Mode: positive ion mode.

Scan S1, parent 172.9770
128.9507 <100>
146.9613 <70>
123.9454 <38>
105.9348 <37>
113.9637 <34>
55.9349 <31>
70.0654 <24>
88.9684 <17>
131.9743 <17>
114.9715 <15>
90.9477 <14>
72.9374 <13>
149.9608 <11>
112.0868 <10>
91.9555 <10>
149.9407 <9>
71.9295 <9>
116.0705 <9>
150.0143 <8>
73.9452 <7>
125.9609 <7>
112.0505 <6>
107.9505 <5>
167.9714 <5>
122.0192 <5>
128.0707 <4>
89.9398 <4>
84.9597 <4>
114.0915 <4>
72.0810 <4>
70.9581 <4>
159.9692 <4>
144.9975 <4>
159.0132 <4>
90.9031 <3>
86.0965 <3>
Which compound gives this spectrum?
Likely inorganic or metal-containing ion. Confidence 0.80. Retention time: 20 s.

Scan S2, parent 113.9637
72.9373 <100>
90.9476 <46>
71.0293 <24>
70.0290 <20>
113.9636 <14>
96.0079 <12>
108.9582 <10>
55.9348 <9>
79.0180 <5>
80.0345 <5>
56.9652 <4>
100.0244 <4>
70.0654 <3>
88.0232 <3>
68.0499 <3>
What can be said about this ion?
Likely iron adduct ion: FeC2H4NO+. Confidence 0.97. Retention time: 20 s.

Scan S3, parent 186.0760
138.0549 <100> <C7H8NO2+>
144.0655 <88> <C6H10NO3+>
84.9598 <69>
126.0550 <64> <C6H8NO2+>
116.0706 <54> <C5H10NO2+>
70.0654 <50> <C4H8N+>
112.9998 <48>
128.9507 <38>
98.0600 <38> <C5H8NO+>
128.0704 <34> <C6H10NO2+>
96.0443 <32> <C5H6NO+>
84.0445 <30> <C4H6NO+>
146.9612 <28>
186.0762 <25> <precursor>
117.9797 <23>
60.0448 <20> <C2H6NO+>
119.9750 <19>
84.0809 <19> <C5H10N+>
168.0655 <17> <C8H10NO3+>
102.9703 <15>
97.0286 <14> <C5H5O2+>
113.9637 <14>
116.9721 <14>
55.9348 <12>
143.9966 <11>
144.9975 <11>
90.9475 <9>
72.0811 <9> <C4H10N+>
127.0392 <9> <C6H7O3+>
86.0964 <9> <C5H12N+>
129.1022 <8>
162.0072 <8>
81.0336 <8> <C5H5O+>
163.9406 <8>
163.9770 <8>
181.9506 <8>
Which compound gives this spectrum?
Best ion formula, uncertain: C8H12NO4+. Possibly formed in the source. Confidence 0.85. Retention time: 21 s.

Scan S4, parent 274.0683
116.0705 <100> <C5H10NO2+>
86.0966 <81> <C5H12N+>
70.0653 <59> <C4H8N+>
121.0645 <59> <C8H9O+>
84.0809 <56> <C5H10N+>
232.9280 <50>
232.0261 <37>
125.0708 <31>
274.0685 <29> <precursor>
175.1192 <26>
84.9597 <24>
250.9381 <23>
72.0811 <23> <C4H10N+>
131.0816 <22>
234.0649 <21>
137.0452 <21> <C4H9O5+>
138.0910 <12> <C8H12NO+>
74.0601 <10> <C3H8NO+>
129.1026 <10>
84.0443 <10> <C4H6NO+>
141.0653 <9>
174.9918 <9>
204.9334 <8>
126.0547 <8> <C6H8NO2+>
204.0317 <8>
159.0765 <7>
56.0498 <7> <C3H6N+>
112.0866 <7>
110.0713 <7>
201.0323 <6>
257.1603 <6>
193.0022 <6>
188.0363 <6>
250.0351 <6>
176.9359 <6>
136.0755 <6> <C8H10NO+>
Annotation?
Best ion formula, uncertain: C9H17KNO6+. This ion alone may not settle the call. Confidence 0.74. Retention time: 22 s.

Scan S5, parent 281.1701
204.0867 <100> <C8H14NO5+>
126.0550 <67> <C6H8NO2+>
186.0760 <59> <C8H12NO4+>
138.0550 <34> <C7H8NO2+>
144.0656 <34> <C6H10NO3+>
236.1126 <31> <C9H18NO6+>
60.0447 <16> <C2H6NO+>
168.0654 <13> <C8H10NO3+>
84.0444 <10> <C4H6NO+>
110.0714 <8>
208.0058 <8>
150.0774 <8>
151.0611 <7>
96.0444 <7> <C5H6NO+>
205.0898 <7>
136.0759 <6> <C8H10NO+>
98.0604 <6> <C5H8NO+>
86.0965 <6> <C5H12N+>
97.0284 <5> <C5H5O2+>
254.0110 <4>
127.0389 <4>
192.0104 <4>
234.1230 <4>
84.0808 <3>
127.0582 <2>
Identity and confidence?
Best ion formula, uncertain: C11H25N2O6+. Confidence 0.59. Retention time: 22 s.
Ranked candidates for C11H21NO6 [M+NH4]+: CC(=O)NC1C(OC(C)C)OC(CO)C(O)C1O 0.23 | CCCOC1OC(CO)C(O)C(O)C1NC(C)=O 0.09 | something else 0.68

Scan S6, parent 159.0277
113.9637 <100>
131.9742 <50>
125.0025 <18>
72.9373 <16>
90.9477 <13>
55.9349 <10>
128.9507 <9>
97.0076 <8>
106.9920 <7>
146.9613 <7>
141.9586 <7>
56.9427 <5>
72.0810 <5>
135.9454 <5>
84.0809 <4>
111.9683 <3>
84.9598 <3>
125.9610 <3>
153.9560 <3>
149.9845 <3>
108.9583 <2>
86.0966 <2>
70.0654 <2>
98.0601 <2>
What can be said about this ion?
Likely inorganic or metal-containing ion. Confidence 0.80. Retention time: 22 s.

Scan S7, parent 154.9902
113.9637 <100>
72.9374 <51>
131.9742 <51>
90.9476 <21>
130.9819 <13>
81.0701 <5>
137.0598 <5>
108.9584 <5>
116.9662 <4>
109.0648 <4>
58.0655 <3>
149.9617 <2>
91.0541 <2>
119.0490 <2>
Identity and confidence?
Likely inorganic or metal-containing ion. Confidence 0.80. Retention time: 24 s.

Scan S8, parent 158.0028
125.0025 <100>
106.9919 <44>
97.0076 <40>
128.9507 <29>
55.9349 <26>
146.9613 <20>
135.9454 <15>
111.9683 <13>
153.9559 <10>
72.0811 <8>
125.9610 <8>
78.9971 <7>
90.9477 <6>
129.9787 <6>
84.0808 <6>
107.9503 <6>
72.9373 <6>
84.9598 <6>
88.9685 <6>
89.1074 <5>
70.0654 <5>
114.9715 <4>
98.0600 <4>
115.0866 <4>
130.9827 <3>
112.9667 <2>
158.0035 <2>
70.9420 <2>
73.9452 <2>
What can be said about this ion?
No confident match or formula. Retention time: 24 s.

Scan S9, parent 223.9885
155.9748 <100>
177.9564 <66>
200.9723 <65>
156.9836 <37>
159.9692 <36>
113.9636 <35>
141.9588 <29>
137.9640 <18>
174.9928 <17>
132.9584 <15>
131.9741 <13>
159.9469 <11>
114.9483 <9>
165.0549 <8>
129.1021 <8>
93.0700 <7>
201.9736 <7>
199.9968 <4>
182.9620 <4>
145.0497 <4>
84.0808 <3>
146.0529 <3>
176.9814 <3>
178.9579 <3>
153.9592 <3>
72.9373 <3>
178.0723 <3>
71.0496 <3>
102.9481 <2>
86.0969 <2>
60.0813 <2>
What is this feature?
Likely inorganic or metal-containing ion. Confidence 0.80. Retention time: 25 s.

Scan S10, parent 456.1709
456.1711 <100> <precursor>
390.2111 <14> <C17H29N5NaO4+>
279.1790 <10> <C12H24N4NaO2+>
345.1377 <4> <C12H26N4NaO2S2+>
123.0461 <2>
69.9978 <2>
58.0868 <2>
What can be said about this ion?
C17H31N5NaO4S2+; most likely C17H31N5O4S2 as [M+Na]+. No structure assigned. This ion alone may not settle the call. Confidence 0.80. Retention time: 26 s.

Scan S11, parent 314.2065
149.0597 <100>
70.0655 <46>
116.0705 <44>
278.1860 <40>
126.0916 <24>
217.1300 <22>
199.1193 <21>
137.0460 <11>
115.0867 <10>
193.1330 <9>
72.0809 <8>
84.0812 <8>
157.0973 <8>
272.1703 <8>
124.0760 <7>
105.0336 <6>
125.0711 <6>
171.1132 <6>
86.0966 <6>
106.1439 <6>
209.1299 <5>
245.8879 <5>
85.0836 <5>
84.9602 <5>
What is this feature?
Neutral losses: 2 H2O to 278.1860. Small ions: 171.1132 C8H15N2O2+, 157.0973 C7H13N2O2+, 126.0916 C7H12NO+, 125.0711 C6H9N2O+, 124.0760 C7H10NO+, 116.0705 C5H10NO2+, 115.0867 C5H11N2O+, 86.0966 C5H12N+, 84.0812 C5H10N+, 72.0809 C4H10N+, 70.0655 C4H8N+. Retention time: 26 s.

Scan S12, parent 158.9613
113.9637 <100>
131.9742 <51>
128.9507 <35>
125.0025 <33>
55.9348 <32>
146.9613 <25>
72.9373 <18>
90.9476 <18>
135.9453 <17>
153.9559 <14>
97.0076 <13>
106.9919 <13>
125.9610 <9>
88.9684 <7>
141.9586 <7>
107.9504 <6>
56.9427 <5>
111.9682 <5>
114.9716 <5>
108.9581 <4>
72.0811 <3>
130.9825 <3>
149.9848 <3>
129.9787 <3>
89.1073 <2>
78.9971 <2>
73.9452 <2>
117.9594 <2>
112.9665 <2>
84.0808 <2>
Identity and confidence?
Likely inorganic or metal-containing ion. Confidence 0.80. Retention time: 27 s.

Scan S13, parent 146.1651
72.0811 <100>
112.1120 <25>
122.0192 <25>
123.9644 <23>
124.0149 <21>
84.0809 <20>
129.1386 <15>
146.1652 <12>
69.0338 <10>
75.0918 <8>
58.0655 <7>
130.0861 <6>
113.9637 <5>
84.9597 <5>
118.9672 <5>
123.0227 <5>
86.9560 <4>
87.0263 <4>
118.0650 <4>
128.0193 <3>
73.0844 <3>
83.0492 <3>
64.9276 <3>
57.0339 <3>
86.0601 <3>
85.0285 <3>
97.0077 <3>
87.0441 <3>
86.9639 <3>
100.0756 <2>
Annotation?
[M+H]+ of C7H19N3, probably spermidine, NCCCCNCCCN. Retention time: 27 s.

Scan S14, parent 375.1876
118.0863 <100> <C5H12NO2+>
72.0811 <71> <C4H10N+>
84.0445 <68> <C4H6NO+>
86.0966 <48> <C5H12N+>
357.1760 <40> <C15H25N4O6+>
212.1031 <37> <C9H14N3O3+>
240.0982 <32> <C10H14N3O4+>
195.0764 <30> <C9H11N2O3+>
102.0549 <30> <C4H8NO2+>
129.0657 <23> <C5H9N2O2+>
229.1187 <21> <C10H17N2O4+>
83.0606 <21> <C4H7N2+>
183.1129 <21> <C9H15N2O2+>
129.1022 <20> <C6H13N2O+>
241.0821 <20> <C10H13N2O5+>
147.0765 <13> <C5H11N2O3+>
213.0865 <12> <C9H13N2O4+>
110.0711 <11> <C5H8N3+>
101.0711 <10> <C4H9N2O+>
167.0818 <10> <C8H11N2O2+>
70.0656 <10> <C4H8N+>
187.0713 <10> <C7H11N2O4+>
230.1131 <9> <C9H16N3O4+>
189.1234 <9> <C8H17N2O3+>
258.1085 <6> <C10H16N3O5+>
141.0659 <6> <C6H9N2O2+>
90.9765 <6>
116.0698 <6> <C5H10NO2+>
217.2207 <6>
130.0499 <5> <C5H8NO3+>
Which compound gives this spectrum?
[M+H]+ of C15H26N4O7; a weak lead is Gln-Glu-Val, CC(C)C(NC(=O)C(CCC(=O)O)NC(=O)C(N)CCC(N)=O)C(=O)O or something close to it. Confidence 0.51. Retention time: 28 s.
Ranked candidates for C15H26N4O7 [M+H]+: Gln-Glu-Val, CC(C)C(NC(=O)C(CCC(=O)O)NC(=O)C(N)CCC(N)=O)C(=O)O 0.35 | Glu-Gln-Val, CC(C)C(NC(=O)C(CCC(N)=O)NC(=O)C(N)CCC(=O)O)C(=O)O 0.09 | something else 0.56

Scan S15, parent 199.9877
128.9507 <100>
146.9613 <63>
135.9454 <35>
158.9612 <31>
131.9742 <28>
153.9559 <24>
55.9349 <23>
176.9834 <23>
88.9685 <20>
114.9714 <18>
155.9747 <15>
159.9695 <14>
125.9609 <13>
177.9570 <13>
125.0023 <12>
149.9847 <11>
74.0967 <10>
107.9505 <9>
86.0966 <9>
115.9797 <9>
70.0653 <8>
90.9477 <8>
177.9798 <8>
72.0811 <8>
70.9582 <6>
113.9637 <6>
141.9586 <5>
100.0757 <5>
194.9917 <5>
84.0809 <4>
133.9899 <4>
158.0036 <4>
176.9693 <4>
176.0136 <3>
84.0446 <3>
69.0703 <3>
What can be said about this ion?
Likely inorganic or metal-containing ion. Confidence 0.80. Retention time: 28 s.

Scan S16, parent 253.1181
120.0808 <100> <C8H10N+>
136.0759 <14> <C8H10NO+>
195.1127 <12> <C10H15N2O2+>
182.0817 <11> <C9H12NO3+>
165.0547 <6> <C9H9O3+>
70.0655 <6> <C4H8N+>
253.1176 <5> <precursor>
110.0712 <5>
84.0809 <5> <C5H10N+>
207.0769 <3>
121.0843 <2>
113.9635 <2>
86.0965 <2>
131.9735 <2>
72.0810 <2>
Best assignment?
[M+H]+ of C12H16N2O4; a weak lead is H-Phe-Ser-OH, NC(Cc1ccccc1)C(=O)NC(CO)C(=O)O or something close to it. Likely class: Carboxylic acids and derivatives. Confidence 0.52. Retention time: 29 s.
Ranked candidates for C12H16N2O4 [M+H]+: H-Phe-Ser-OH, NC(Cc1ccccc1)C(=O)NC(CO)C(=O)O 0.40 | CC(N)C(=O)NC(Cc1ccc(O)cc1)C(=O)O 0.07 | something else 0.53

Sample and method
Species: Mus musculus
Acquired on: Q Exactive
Preparation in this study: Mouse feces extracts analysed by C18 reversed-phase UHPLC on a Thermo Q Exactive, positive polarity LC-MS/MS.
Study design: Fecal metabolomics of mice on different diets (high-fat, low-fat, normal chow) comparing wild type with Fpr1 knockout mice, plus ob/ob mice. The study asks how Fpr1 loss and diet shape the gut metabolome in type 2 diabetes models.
Medium: high-fat diet
Material: feces
Genotype: Fpr1 knockout
Title: SEED - Fpr1
